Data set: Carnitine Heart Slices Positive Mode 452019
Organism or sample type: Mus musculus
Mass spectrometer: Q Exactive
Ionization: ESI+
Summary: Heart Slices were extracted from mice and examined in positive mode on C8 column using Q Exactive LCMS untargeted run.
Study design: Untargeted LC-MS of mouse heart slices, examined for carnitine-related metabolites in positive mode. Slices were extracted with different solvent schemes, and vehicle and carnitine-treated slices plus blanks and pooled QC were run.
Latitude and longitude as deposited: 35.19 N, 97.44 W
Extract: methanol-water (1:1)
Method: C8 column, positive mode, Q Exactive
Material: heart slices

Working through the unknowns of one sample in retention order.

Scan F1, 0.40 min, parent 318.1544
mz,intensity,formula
318.1541,11,precursor
301.1474,16,
300.1437,100,C14H22NO6+ loss of H2O
277.9177,42,
197.9518,28,
196.9527,15,
172.9518,11,
169.9857,34,
154.9416,20,
137.0459,29,
136.9310,20,
111.0442,39,C6H7O2+
86.0969,26,C5H12N+
85.0289,81,C4H5O2+
84.0812,14,C5H10N+
84.0450,16,C4H6NO+
83.0497,22,C5H7O+
60.0815,20,C3H10N+
Interpretation: Tentatively the lipid CAR 7:2;O3 (C14H23NO7, [M+H]+). Confidence 0.50.

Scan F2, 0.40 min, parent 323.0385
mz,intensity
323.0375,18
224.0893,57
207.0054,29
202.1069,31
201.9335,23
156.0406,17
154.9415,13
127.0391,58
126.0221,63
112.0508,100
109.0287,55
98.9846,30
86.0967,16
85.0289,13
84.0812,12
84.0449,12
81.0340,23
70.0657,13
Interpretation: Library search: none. Tentative formulas, best first: C8H12N4O8P+, score 0.22. By mass alone: 112.0508 C4H6N3O+, 86.0967 C5H12N+, 85.0289 C4H5O2+, 84.0812 C5H10N+, 84.0449 C4H6NO+, 81.0340 C5H5O+, 70.0657 C4H8N+.

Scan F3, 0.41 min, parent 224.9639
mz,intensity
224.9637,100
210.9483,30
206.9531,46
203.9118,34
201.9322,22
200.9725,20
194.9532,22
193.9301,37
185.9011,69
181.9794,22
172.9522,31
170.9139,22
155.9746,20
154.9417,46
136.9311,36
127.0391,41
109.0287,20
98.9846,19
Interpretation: Reads as inorganic or metal-containing ion. Confidence 0.80.

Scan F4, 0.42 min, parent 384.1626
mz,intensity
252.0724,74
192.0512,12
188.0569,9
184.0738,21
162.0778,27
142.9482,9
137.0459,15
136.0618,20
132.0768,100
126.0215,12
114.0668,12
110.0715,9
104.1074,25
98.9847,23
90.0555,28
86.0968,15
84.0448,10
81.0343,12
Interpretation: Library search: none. No confident formula. By mass alone: 110.0715 C5H8N3+, 104.1074 C5H14NO+, 90.0555 C3H8NO2+, 86.0968 C5H12N+, 84.0448 C4H6NO+, 81.0343 C5H5O+.

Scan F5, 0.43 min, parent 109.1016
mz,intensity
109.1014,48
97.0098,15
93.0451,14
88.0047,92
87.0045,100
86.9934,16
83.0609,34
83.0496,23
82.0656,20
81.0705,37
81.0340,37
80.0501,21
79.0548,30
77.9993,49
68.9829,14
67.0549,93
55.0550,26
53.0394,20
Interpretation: Best ion formula, uncertain: C8H13+. This scan alone may not settle the call. Much of the strong signal is not assigned to this ion.

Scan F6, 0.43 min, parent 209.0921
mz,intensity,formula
192.0654,22,C10H10NO3+ loss of NH3
187.9165,31,
186.9683,20,
184.9695,34,
174.0547,14,C10H8NO2+ loss of H2O + NH3
172.9524,24,
168.9574,16,
156.9746,32,
154.9417,31,
146.0600,32,C9H8NO+ loss of CH5NO2
136.9312,26,
136.0759,13,C8H10NO+ loss of C2H3NO2
126.0221,100,
120.0446,14,C7H6NO+ loss of C3H7NO2
118.0654,15,C8H8N+ loss of C2H5NO3
108.0117,14,
94.0656,44,C6H8N+
85.0289,19,C4H5O2+
Interpretation: [M+H]+ of C10H12N2O3, probably Kynurenine, Nc1ccccc1C(=O)CC(N)C(=O)O. Likely class: Organooxygen compounds. Confidence 0.84.
Structure candidates for C10H12N2O3 [M+H]+, most likely first: Kynurenine, Nc1ccccc1C(=O)CC(N)C(=O)O (84%) | other (16%)

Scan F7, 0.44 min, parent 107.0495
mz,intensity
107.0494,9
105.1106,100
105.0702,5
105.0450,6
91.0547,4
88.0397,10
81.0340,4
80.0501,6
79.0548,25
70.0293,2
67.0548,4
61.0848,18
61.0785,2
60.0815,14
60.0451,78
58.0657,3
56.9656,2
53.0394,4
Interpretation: Best ion formula, uncertain: C7H7O+. May be an in-source fragment. Much of the strong signal is not assigned to this ion.

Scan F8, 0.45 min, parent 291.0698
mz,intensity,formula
291.0696,18,precursor
272.9034,3,
272.1238,3,
268.8907,28,
267.8822,5,
250.8802,18,
232.8696,3,
188.9247,5,
170.9139,8,
169.9855,7,
166.0861,4,C9H12NO2+
160.0601,4,
160.0322,4,
159.0277,100,C5H4N4NaO+
132.0653,3,
120.0809,7,C8H10N+
98.0605,2,
70.0658,5,C4H8N+
Interpretation: [M+Na]+ of C10H12N4O5, probably Inosine, O=c1nc[nH]c2c1ncn2C1OC(CO)C(O)C1O. Confidence 0.81.
Structure candidates for C10H12N4O5 [M+Na]+, most likely first: Inosine, O=c1nc[nH]c2c1ncn2C1OC(CO)C(O)C1O (81%) | other (19%)

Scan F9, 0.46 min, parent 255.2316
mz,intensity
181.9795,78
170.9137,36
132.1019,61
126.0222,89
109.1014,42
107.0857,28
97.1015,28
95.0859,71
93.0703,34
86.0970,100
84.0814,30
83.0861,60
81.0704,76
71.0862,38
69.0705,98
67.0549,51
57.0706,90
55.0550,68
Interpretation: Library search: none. No confident formula. By mass alone: 109.1014 C8H13+, 97.1015 C7H13+, 95.0859 C7H11+, 83.0861 C6H11+, 81.0704 C6H9+, 71.0862 C5H11+, 69.0705 C5H9+, 67.0549 C5H7+, 57.0706 C4H9+, 55.0550 C4H7+.

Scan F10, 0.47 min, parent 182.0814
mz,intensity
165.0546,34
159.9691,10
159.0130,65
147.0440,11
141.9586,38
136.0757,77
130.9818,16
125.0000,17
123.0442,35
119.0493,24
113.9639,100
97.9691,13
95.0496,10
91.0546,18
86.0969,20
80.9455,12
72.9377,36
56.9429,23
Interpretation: Composition C9H12NO3+; not identified further. Much of the strong signal is not assigned to this ion.

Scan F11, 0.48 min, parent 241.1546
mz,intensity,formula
241.1545,100,precursor
196.0963,5,C10H14NO3+ loss of C2H7N
193.9304,5,
188.9245,4,
181.9795,4,
170.9139,5,
128.1071,3,C7H14NO+
126.0218,3,
109.0286,3,C6H5O2+
98.9846,8,
95.0858,3,C7H11+
85.0289,3,C4H5O2+
84.0813,9,C5H10N+
81.0704,3,C6H9+
70.0658,4,C4H8N+
69.0705,3,C5H9+
67.0550,3,C5H7+
58.0659,13,C3H8N+
Interpretation: Best ion formula, uncertain: C12H21N2O3+. This scan alone may not settle the call. Confidence 0.83.

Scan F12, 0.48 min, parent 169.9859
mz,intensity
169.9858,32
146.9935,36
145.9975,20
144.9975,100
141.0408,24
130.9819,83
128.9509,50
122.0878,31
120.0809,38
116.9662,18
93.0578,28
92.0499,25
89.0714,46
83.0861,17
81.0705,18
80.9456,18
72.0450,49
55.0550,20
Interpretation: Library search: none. No confident formula.

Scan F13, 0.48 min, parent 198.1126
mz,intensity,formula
198.1125,71,precursor
181.9784,50,
176.9749,67,
174.9849,100,
150.1027,50,
144.9976,67,
139.0153,64,
128.9509,57,
100.0761,52,
95.0860,71,C7H11+
93.0702,48,C7H9+
86.0969,58,
81.0705,75,C6H9+
74.0970,60,
70.0658,57,
69.0706,47,C5H9+
67.0549,52,C5H7+
60.0563,52,
Interpretation: Best ion formula, uncertain: C10H16NO3+. This scan alone may not settle the call. Confidence 0.85.

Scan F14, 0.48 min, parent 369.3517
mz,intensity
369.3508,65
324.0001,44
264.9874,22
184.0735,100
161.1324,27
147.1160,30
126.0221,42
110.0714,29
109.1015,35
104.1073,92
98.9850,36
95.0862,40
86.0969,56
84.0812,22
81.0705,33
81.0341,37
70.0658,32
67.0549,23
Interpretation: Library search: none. No confident formula. By mass alone: 161.1324 C12H17+, 110.0714 C5H8N3+, 109.1015 C8H13+, 104.1073 C5H14NO+, 95.0862 C7H11+, 86.0969 C5H12N+, 84.0812 C5H10N+, 81.0705 C6H9+, 81.0341 C5H5O+, 70.0658 C4H8N+, 67.0549 C5H7+.

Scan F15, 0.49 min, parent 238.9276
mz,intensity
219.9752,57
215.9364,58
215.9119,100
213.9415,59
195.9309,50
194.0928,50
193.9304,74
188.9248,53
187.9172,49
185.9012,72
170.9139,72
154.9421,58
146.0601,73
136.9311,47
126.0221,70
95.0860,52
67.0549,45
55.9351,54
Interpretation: Reads as inorganic or metal-containing ion. Confidence 0.80.
